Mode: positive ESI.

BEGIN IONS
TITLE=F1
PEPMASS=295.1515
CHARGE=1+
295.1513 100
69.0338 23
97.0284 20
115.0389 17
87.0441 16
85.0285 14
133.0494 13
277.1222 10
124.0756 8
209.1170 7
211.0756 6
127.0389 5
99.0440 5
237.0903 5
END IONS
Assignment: Low-mass fragments fit 115.0389 C5H7O3+, 97.0284 C5H5O2+, 87.0441 C4H7O2+, 85.0285 C4H5O2+, 69.0338 C4H5O+. RT 159 s.

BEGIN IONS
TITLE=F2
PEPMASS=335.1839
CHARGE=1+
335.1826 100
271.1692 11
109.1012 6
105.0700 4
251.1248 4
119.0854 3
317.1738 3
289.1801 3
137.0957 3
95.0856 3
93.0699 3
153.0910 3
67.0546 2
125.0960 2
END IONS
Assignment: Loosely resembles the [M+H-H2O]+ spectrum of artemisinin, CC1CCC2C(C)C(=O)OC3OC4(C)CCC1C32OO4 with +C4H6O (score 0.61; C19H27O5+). Precursor loses H2O to 317.1738. Low-mass fragments fit 137.0957 C9H13O+, 119.0854 C9H11+, 109.1012 C8H13+, 105.0700 C8H9+, 95.0856 C7H11+. RT 198 s.

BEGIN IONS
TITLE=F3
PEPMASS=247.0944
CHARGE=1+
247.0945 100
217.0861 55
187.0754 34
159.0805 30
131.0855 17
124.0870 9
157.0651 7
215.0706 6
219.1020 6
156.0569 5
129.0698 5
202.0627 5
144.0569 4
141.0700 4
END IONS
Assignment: Likely formula C12H16O4 ([M+Na]+, ion C12H16NaO4+). Another ion of the same compound would help confirm this. RT 193 s.

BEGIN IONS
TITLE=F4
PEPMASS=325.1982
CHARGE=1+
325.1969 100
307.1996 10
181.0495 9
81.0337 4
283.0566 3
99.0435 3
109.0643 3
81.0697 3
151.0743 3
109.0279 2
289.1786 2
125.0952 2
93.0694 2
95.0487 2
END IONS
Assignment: Tentative composition C16H30NaO5+. Another ion of the same compound would help confirm this. RT 199 s.

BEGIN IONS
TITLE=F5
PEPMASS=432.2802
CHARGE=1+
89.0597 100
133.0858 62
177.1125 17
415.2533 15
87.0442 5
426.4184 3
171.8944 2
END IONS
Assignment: Likely Nonaethylene glycol, OCCOCCOCCOCCOCCOCCOCCOCCOCCO (C18H38O10, [M+NH4]+). Likely class: Organooxygen compounds. RT 160 s.
Ranked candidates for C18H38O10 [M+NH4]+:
  Nonaethylene glycol, OCCOCCOCCOCCOCCOCCOCCOCCOCCO 88%
  none of these 12%

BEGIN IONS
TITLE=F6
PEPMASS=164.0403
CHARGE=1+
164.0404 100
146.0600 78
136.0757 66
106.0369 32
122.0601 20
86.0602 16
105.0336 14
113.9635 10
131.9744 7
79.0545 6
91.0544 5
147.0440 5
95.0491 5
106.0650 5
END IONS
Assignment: Low-mass fragments fit 91.0544 C7H7+. RT 177 s.

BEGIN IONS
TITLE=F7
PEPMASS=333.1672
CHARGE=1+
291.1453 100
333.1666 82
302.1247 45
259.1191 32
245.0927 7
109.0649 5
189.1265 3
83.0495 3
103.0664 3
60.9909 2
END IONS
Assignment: Tentative composition C15H21N6O3+. A better scan would help confirm this. RT 174 s.

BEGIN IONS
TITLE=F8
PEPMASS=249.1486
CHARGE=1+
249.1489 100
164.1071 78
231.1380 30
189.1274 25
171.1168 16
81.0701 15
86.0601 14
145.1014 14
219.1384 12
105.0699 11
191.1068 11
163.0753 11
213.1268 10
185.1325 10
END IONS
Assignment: Fragments: 231.1380 C15H19O2+, 219.1384 C14H19O2+, 189.1274 C13H17O+, 171.1168 C13H15+, 105.0699 C8H9+, 81.0701 C6H9+. Composition C15H21O3+; not identified further. RT 176 s.

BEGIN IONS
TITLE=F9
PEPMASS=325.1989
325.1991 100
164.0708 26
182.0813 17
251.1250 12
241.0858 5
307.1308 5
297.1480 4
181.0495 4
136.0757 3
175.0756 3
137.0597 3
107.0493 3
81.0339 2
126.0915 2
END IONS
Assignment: Low-mass fragments fit 136.0757 C8H10NO+, 126.0915 C7H12NO+, 107.0493 C7H7O+, 81.0339 C5H5O+. RT 170 s.

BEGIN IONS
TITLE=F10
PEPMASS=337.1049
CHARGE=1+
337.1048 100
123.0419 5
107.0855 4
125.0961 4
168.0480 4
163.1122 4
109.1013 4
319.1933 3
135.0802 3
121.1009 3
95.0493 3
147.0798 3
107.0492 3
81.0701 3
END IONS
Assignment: Tentative composition C18H18NaO5+. A better scan would help confirm this. RT 197 s.

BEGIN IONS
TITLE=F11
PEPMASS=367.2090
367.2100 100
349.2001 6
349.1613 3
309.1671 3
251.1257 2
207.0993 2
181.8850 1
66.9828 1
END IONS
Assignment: Composition C18H32NaO6+; not identified further. RT 168 s.

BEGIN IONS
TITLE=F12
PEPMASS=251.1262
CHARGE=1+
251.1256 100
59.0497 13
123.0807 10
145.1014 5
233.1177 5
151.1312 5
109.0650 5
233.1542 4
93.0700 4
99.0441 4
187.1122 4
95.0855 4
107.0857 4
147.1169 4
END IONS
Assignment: Tentative composition C12H20NaO4+. Another ion of the same compound would help confirm this. RT 175 s.

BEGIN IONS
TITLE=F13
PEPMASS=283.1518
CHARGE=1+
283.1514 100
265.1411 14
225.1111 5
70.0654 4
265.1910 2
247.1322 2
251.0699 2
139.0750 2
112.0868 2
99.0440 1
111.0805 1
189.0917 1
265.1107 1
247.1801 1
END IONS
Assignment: Candidate ion formulas, none certain: C11H19N6O3+, score 0.44. Precursor loses H2O to 265.1411. Low-mass fragments fit 112.0868 C5H10N3+, 111.0805 C7H11O+, 99.0440 C5H7O2+, 70.0654 C4H8N+. RT 160 s.

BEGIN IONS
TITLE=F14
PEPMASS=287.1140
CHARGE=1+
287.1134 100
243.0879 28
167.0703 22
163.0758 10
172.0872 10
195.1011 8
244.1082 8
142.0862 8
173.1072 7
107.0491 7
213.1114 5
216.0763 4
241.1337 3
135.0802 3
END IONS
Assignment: Fragment formulas: 243.0879 C12H11N4O2+, 167.0703 C9H11O3+, 163.0758 C10H11O2+. Tentatively 10-(2-hydroxyethyl)-7,8-dimethylbenzo[g]pteridine-2,4-dione, Cc1cc2nc3c(=O)[nH]c(=O)nc-3n(CCO)c2cc1C (C14H14N4O3, [M+H]+). Likely class: Pteridines and derivatives. RT 164 s.
Ranked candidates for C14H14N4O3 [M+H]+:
  10-(2-hydroxyethyl)-7,8-dimethylbenzo[g]pteridine-2,4-dione, Cc1cc2nc3c(=O)[nH]c(=O)nc-3n(CCO)c2cc1C 53%
  Cc1cc2nc3nc(O)n(CCO)c(=O)c3nc2cc1C (in silico) 3%
  none of these 44%

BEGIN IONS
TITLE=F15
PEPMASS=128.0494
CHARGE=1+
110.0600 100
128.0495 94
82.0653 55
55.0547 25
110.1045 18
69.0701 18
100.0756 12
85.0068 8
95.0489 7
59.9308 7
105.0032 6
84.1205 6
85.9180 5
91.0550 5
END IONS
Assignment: Tentative composition C9H6N+. Another ion of the same compound would help confirm this. RT 162 s.

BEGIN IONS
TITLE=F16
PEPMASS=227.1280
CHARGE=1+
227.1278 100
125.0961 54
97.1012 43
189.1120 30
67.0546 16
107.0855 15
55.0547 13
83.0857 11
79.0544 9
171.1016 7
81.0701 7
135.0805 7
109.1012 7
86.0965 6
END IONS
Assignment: Precursor loses C6H10O4 to 81.0701. Low-mass fragments fit 125.0961 C8H13O+, 107.0855 C8H11+, 97.1012 C7H13+, 67.0546 C5H7+, 55.0547 C4H7+. RT 189 s.

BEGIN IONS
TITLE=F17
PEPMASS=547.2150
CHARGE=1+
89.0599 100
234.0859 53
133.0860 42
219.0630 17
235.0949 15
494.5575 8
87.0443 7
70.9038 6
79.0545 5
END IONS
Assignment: Tentative composition C26H36NaO11+. A better scan would help confirm this. RT 191 s.

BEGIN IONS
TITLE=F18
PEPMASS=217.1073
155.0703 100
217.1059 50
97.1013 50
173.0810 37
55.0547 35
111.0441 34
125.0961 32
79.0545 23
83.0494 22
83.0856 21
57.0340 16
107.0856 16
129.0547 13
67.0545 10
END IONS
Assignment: Tentative composition C10H17O5+. A better scan would help confirm this. RT 167 s.

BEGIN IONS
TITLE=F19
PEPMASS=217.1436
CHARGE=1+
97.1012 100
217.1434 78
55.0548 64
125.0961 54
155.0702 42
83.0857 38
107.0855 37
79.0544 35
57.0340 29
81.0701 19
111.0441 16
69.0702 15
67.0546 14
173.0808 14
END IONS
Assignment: Tentatively the lipid MG 8:0;O (C11H22O5, [M+H-H2O]+). RT 165 s.

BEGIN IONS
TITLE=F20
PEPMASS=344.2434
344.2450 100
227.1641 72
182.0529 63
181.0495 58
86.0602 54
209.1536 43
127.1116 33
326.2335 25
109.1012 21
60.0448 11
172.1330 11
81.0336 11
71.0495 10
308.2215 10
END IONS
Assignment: Peaks explained: 227.1641 C13H23O3+, 181.0495 C9H9O4+, 86.0602 C4H8NO+. Tentative composition C18H34NO5+. RT 185 s.

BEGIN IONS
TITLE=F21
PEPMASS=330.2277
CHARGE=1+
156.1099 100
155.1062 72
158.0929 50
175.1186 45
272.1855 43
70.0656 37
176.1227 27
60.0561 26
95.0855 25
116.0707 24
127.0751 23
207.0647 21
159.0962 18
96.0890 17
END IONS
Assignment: Low-mass fragments fit 155.1062 C9H15O2+, 127.0751 C7H11O2+, 116.0707 C5H10NO2+, 95.0855 C7H11+, 70.0656 C4H8N+. RT 177 s.

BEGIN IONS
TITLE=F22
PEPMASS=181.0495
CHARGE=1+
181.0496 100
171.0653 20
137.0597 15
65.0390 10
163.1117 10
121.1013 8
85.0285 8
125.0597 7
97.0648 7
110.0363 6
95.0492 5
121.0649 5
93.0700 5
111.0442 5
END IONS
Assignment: Fragment formulas: 137.0597 C8H9O2+, 85.0285 C4H5O2+, 65.0390 C5H5+. Tentatively Syringic acid, COc1cc(C(=O)O)cc(OC)c1O (C9H10O5, [M+H-H2O]+). RT 197 s.
Ranked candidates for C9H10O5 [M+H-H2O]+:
  Syringic acid, COc1cc(C(=O)O)cc(OC)c1O 55%
  3-Hydroxy-4,5-dimethoxybenzoic acid, COc1cc(C(=O)O)cc(O)c1OC 5%
  none of these 40%

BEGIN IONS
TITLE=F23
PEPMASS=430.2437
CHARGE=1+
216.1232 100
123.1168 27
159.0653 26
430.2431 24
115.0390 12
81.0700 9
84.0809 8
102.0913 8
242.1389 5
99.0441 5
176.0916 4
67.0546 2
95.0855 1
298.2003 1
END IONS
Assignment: Likely COC(=O)CCC(=O)OCCN1C(C)(C)CC(OC(=O)CCC(=O)OC)CC1(C)C (C21H35NO8, [M+H]+). Likely class: Carboxylic acids and derivatives. RT 190 s.
Ranked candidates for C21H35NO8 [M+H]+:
  COC(=O)CCC(=O)OCCN1C(C)(C)CC(OC(=O)CCC(=O)OC)CC1(C)C 78%
  none of these 22%

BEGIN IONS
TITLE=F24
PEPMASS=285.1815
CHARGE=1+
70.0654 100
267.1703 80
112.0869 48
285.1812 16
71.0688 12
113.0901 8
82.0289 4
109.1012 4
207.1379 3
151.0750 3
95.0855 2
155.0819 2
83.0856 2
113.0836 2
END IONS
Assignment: Tentative composition C14H25N2O4+. A better scan would help confirm this. RT 178 s.

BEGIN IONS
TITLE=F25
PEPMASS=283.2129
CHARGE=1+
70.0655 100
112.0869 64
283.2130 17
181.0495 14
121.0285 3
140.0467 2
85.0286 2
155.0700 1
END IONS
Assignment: Candidate ion formulas, none certain: C14H27N4O2+, score 0.70. Top candidate: [M+H]+ of C14H26N4O2. Under C14H27N4O2+: main product ions: 112.0869 C5H10N3+, 70.0655 C4H8N+. RT 181 s.

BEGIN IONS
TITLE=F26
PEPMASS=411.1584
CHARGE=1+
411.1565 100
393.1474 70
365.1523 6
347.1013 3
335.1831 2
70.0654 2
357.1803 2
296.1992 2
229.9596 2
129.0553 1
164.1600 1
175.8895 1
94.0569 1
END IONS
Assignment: Candidate ion formulas, none certain: C22H24ClN4O2+, score 0.23. Precursor loses H2O to 393.1474. RT 164 s.

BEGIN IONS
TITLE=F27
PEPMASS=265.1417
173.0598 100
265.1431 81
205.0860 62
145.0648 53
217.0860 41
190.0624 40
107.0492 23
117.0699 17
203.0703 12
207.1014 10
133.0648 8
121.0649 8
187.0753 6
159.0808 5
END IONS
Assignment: Low-mass fragments fit 121.0649 C8H9O+, 117.0699 C9H9+, 107.0492 C7H7O+. RT 192 s.

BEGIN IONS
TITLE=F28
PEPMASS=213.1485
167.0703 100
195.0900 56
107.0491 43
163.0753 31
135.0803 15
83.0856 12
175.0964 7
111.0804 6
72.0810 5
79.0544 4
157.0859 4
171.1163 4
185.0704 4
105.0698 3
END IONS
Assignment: Tentative composition C12H21O3+. Some main peaks are unassigned, so the spectrum may be mixed. RT 163 s.

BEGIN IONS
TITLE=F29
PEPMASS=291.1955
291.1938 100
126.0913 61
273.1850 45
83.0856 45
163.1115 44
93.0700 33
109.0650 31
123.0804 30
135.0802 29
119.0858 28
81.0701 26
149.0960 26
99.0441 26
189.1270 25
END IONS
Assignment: Composition C18H27O3+; not identified further. RT 187 s.

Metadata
Source given for the study: environmental samples
Mass spectrometer: Q Exactive
Method: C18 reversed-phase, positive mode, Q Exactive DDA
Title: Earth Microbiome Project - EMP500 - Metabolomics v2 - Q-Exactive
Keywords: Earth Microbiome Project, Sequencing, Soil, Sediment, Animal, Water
